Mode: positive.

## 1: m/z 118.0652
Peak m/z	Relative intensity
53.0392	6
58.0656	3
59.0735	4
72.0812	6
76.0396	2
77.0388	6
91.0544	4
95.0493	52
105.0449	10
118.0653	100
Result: Tentative composition C8H8N+. RT = 77 s

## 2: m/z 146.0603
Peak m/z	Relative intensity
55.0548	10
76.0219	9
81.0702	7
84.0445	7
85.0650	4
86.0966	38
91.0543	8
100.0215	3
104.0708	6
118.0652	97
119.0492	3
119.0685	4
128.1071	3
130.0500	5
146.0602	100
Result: The ion is C9H8NO+. A better scan would help confirm this. RT = 79 s.
Peak formulas, by exact mass: 91.0543: C7H7+ (C2HNO lost); 118.0652: C8H8N+ (CO lost); 146.0602: C9H8NO+ precursor

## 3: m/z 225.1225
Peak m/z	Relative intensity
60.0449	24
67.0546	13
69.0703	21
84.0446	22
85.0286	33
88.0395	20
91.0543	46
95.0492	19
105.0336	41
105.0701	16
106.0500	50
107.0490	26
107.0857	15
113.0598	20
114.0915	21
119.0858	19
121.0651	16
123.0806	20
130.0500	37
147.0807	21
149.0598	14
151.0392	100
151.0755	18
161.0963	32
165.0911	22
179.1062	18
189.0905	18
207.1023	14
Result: Ion C11H17N2O3+, likely [M+H]+ of C11H16N2O3; structure open. RT = 85 s.
Peak formulas, by exact mass: 60.0449: C2H6NO+; 67.0546: C5H7+; 69.0703: C5H9+; 84.0446: C4H6NO+; 85.0286: C4H5O2+; 88.0395: C3H6NO2+; 91.0543: C7H7+; 95.0492: C6H7O+; 105.0336: C7H5O+; 105.0701: C8H9+; 106.0500: C3H8NO3+; 107.0490: C7H7O+; 107.0857: C8H11+; 113.0598: C6H9O2+; 114.0915: C6H12NO+; 119.0858: C9H11+; 121.0651: C8H9O+; 123.0806: C8H11O+; 130.0500: C5H8NO3+ (C6H9N lost); 147.0807: C10H11O+ (CH6N2O2 lost); 149.0598: C9H9O2+ (C2H8N2O lost); 151.0392: C8H7O3+ (C3H10N2 lost); 151.0755: C9H11O2+ (C2H6N2O lost); 165.0911: C10H13O2+ (CH4N2O lost)

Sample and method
Organism: Homo sapiens
Acquired on: Q Exactive
Material: urine
Clinical group: healthy
Extract: methanol
Method: C18 positive ESI, Q Exactive
Project: Amerindians UrbanizationGradient
